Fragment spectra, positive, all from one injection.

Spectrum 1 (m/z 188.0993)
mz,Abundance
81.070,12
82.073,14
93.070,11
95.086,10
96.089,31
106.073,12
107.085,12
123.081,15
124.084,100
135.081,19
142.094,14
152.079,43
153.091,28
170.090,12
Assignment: Tentative composition C9H15O4+. What was isolated is the M+1 isotope of that ion. Elutes at 122 s.

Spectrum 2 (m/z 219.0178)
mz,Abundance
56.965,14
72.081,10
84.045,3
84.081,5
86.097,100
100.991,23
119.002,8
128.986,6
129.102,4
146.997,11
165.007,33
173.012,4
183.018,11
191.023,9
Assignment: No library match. Formula: undetermined. Neutral losses: C6H10O5 to 56.965. Elutes at 20 s.

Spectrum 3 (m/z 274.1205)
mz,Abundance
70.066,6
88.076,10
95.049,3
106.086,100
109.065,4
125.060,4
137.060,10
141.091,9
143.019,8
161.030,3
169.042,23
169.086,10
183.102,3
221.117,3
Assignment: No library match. Candidate ion formulas, none certain: C12H21NO4P+ 0.28; C13H21ClNO3+ 0.08. Small ions: 169.086 C9H13O3+, 141.091 C8H13O2+, 137.060 C8H9O2+, 106.086 C4H12NO2+, 88.076 C4H10NO+. Elutes at 170 s.

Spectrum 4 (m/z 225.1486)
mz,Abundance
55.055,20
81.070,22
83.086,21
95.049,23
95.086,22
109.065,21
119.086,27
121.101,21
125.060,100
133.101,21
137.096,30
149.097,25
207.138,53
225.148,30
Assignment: C13H21O3+; most likely C13H20O3 as [M+H]+. No structure assigned. Elutes at 259 s.
Peak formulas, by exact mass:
- 225.148 C13H21O3+ (precursor)
- 207.138 C13H19O2+ loss of H2O
- 149.097 C10H13O+ loss of C3H8O2
- 137.096 C9H13O+ loss of C4H8O2
- 133.101 C10H13+ loss of C3H8O3
- 125.060 C7H9O2+
- 121.101 C9H13+
- 119.086 C9H11+
- 109.065 C7H9O+
- 95.086 C7H11+
- 95.049 C6H7O+
- 83.086 C6H11+
- 81.070 C6H9+
- 55.055 C4H7+

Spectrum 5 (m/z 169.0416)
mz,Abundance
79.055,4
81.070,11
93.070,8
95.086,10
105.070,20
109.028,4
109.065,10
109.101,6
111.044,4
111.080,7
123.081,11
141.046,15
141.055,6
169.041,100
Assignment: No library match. Candidate ion formulas, none certain: C9H10ClO+ 0.40. Neutral losses: CO to 141.046. Small ions: 109.065 C7H9O+, 105.070 C8H9+, 93.070 C7H9+, 81.070 C6H9+, 79.055 C6H7+. Elutes at 209 s.

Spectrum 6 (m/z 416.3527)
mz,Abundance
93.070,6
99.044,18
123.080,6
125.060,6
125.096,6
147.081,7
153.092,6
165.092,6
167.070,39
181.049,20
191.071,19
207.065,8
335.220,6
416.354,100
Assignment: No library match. Formula: undetermined. Small ions: 167.070 C9H11O3+, 153.092 C9H13O2+, 125.096 C8H13O+, 125.060 C7H9O2+, 123.080 C8H11O+, 99.044 C5H7O2+, 93.070 C7H9+. Elutes at 211 s.

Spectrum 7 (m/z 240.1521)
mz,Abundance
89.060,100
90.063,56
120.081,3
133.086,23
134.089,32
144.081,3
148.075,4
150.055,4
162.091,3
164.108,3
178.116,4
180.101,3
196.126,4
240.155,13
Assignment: [M+H]+ of C10H22O6, probably pentaethylene glycol, OCCOCCOCCOCCOCCO. Likely class: Organooxygen compounds. What was isolated is the M+1 isotope of that ion. Elutes at 36 s.

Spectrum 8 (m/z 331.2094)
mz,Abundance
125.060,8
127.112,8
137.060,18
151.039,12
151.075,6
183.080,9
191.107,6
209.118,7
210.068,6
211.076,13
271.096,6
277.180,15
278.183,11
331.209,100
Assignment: Tentative composition C15H32NaO6+. This ion alone may not settle the call. Elutes at 189 s.

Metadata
Organism: Homo sapiens
Acquired on: Q Exactive
Material: skin swab
Project: Pharm vs Control Skin study
